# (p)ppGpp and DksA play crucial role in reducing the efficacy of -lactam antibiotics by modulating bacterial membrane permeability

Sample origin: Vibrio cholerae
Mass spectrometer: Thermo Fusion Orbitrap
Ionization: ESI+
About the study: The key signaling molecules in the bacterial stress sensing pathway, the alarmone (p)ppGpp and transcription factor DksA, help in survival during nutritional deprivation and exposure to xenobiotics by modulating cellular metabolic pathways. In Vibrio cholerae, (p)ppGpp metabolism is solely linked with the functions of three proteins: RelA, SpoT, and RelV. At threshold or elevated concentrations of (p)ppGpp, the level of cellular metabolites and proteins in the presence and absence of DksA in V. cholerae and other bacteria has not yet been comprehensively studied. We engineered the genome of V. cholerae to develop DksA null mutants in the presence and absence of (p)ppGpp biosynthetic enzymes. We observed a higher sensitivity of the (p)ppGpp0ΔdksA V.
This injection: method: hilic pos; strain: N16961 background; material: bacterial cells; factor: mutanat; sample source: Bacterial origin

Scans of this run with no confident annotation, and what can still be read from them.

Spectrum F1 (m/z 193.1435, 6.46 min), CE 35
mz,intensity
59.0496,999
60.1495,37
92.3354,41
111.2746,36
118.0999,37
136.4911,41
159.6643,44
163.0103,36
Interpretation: Ion formula C9H21O4+; adduct and structure open. Estimated probability 0.93.
Peaks: 59.0496 C3H7O+

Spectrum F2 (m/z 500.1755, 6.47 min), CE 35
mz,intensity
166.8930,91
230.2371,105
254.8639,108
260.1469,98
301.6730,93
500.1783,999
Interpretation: Ion formula C18H31KN5O9+; adduct and structure open. Another ion of the same compound would help confirm this.

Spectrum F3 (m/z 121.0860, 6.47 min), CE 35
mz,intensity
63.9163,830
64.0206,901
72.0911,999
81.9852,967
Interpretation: Ion formula probably C5H13O3+. Much of the strong signal is not assigned to this ion.

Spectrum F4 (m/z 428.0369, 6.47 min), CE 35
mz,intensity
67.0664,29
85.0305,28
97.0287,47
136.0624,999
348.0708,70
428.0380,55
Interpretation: Tentatively Adenosine 5'-diphosphate, Nc1ncnc2c1ncn2C1OC(COP(=O)(O)OP(=O)(O)O)C(O)C1O (C10H15N5O10P2, [M+H]+). Class: Purine nucleotides. Estimated probability 0.69.
Peaks: 428.0380 precursor; 348.0708 C10H15N5O7P+; 136.0624 C5H6N5+; 97.0287 C5H5O2+
Candidates for C10H15N5O10P2 [M+H]+, with the chance of each: Adenosine 5'-diphosphate, Nc1ncnc2c1ncn2C1OC(COP(=O)(O)OP(=O)(O)O)C(O)C1O, p=0.69; Adenosine 3',5'-diphosphate, Nc1ncnc2c1ncn2C1OC(COP(=O)(O)O)C(OP(=O)(O)O)C1O, p=0.05; not listed, p=0.26

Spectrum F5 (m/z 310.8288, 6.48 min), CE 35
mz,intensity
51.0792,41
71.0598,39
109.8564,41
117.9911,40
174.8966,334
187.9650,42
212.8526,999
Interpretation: Likely inorganic or metal-containing ion. This scan alone may not settle the call. Estimated probability 0.78.

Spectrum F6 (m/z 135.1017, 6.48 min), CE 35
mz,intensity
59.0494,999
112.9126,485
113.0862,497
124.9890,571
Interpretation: Ion C6H15O3+, likely [M+H]+ of C6H14O3; structure open. Much of the strong signal is not assigned to this ion.

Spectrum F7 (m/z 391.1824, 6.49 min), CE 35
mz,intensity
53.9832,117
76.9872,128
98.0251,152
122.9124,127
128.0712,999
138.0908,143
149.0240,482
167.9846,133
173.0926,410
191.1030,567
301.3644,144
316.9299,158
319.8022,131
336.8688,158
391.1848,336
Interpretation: Ion formula probably C15H27N4O8+. Estimated probability 0.74.
Peaks: 391.1848 precursor; 191.1030 C7H15N2O4+; 173.0926 C7H13N2O3+; 149.0240 C8H5O3+; 138.0908 C6H10N4+•; 128.0712 C6H10NO2+; 98.0251 C4H4NO2+; 76.9872 CHO4+
Candidates for C15H26N4O8 [M+H]+, with the chance of each: alanyl-gamma-glutamyl-meso-diaminopimelic acid, CC(N)C(=O)NC(CCC(=O)NC(CCCC(N)C(=O)O)C(=O)O)C(=O)O, p=0.43; CC(N)C(=O)NC(CCC(=O)O)C(=O)NC(CCCC(N)C(=O)O)C(=O)O, p=0.06; not listed, p=0.51

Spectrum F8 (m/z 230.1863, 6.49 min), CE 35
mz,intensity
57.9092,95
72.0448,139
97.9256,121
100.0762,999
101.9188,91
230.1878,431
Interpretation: Ion formula probably C11H24N3O2+. Class: Carboxylic acids and derivatives. Estimated probability 0.79.
Peaks: 230.1878 precursor; 100.0762 C5H10NO+; 72.0448 C3H6NO+

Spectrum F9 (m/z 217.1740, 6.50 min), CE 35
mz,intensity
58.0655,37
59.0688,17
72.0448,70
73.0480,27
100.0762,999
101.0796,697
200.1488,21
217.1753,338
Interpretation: Tentatively N-[3-(3-acetamidopropylamino)propyl]acetamide, CC(=O)NCCCNCCCNC(C)=O (C10H21N3O2, [M+H]+). The selected precursor is its M+1 isotope peak. Estimated probability 0.60.

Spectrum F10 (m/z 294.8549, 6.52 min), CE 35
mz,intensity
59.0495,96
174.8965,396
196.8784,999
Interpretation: Likely inorganic or metal-containing ion. This scan alone may not settle the call. Estimated probability 0.78.

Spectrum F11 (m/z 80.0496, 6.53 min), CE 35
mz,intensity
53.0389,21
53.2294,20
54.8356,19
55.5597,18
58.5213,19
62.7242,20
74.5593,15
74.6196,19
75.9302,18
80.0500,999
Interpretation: Ion formula C5H6N+; adduct and structure open. This scan alone may not settle the call.

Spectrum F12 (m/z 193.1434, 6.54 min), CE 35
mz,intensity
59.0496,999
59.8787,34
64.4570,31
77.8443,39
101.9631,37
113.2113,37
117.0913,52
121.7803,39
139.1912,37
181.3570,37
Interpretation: Ion formula C9H21O4+; adduct and structure open. Class: Organooxygen compounds. Estimated probability 0.98.
Peaks: 117.0913 C6H13O2+; 59.0496 C3H7O+
Candidates for C9H20O4 [M+H]+, with the chance of each: CC(CO)OCCCOCCCO (in silico), p=0.07; 2-[2-(2-hydroxypropoxy)propoxy]propan-1-ol, CC(O)COC(C)COC(C)CO, p=0.06; 1-[2-(1-hydroxypropoxy)propoxy]propan-1-ol, CCC(O)OCC(C)OC(O)CC, p=0.04; 1-[2-(2-hydroxypropoxy)propoxy]propan-2-ol, CC(O)COCC(C)OCC(C)O, p=0.03; not listed, p=0.80

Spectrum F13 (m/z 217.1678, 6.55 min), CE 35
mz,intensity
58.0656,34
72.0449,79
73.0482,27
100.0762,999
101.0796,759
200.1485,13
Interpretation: Unassigned. The spectrum may be mixed.

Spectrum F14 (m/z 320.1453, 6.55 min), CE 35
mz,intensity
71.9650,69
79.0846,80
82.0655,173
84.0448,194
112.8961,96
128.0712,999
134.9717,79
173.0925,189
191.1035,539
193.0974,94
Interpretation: Tentatively gamma-glutamyl-meso-diaminopimelic acid, NC(CCCC(NC(=O)CCC(N)C(=O)O)C(=O)O)C(=O)O (C12H21N3O7, [M+H]+). Class: Carboxylic acids and derivatives. Estimated probability 0.66.
Peaks: 193.0974 C10H13N2O2+; 191.1035 C7H15N2O4+; 173.0925 C7H13N2O3+; 128.0712 C6H10NO2+; 84.0448 C4H6NO+; 82.0655 C5H8N+
Candidates for C12H21N3O7 [M+H]+, with the chance of each: gamma-glutamyl-meso-diaminopimelic acid, NC(CCCC(NC(=O)CCC(N)C(=O)O)C(=O)O)C(=O)O, p=0.66; NC(CCCC(N)C(=O)OC(=O)C(N)CCC(=O)O)C(=O)O, p=0.04; not listed, p=0.30

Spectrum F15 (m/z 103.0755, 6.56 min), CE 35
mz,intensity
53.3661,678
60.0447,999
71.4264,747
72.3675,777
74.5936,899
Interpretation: Ion formula C5H11O2+; adduct and structure open. This scan alone may not settle the call. Much of the strong signal is not assigned to this ion.

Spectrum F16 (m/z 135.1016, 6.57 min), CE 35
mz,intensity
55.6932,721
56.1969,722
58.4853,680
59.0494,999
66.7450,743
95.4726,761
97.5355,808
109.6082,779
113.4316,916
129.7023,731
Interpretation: Ion formula C6H15O3+; adduct and structure open. This scan alone may not settle the call. Much of the strong signal is not assigned to this ion.

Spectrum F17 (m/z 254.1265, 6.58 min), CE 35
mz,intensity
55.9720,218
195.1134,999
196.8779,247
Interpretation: Tentatively N-[3-(3-acetamidopropylamino)propyl]acetamide, CC(=O)NCCCNCCCNC(C)=O (C10H21N3O2, [M+K]+). Another ion of the same compound would help confirm this. Estimated probability 0.60.

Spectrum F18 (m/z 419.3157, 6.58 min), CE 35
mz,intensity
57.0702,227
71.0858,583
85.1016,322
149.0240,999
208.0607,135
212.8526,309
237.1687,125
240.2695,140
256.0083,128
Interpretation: Formula candidates: C26H43O4+, score 0.60. Under C26H43O4+: peaks explained: 149.0240 C8H5O3+, 85.1016 C6H13+, 71.0858 C5H11+, 57.0702 C4H9+. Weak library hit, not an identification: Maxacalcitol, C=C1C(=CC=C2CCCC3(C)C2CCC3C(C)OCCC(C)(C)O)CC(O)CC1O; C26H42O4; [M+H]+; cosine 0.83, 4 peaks.

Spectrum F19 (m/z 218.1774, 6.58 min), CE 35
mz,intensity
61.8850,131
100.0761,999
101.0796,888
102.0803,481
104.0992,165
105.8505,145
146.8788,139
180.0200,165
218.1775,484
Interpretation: Ion formula C10H22N3O2+; adduct and structure open. The selected precursor is its M+2 isotope peak. The spectrum may be mixed.
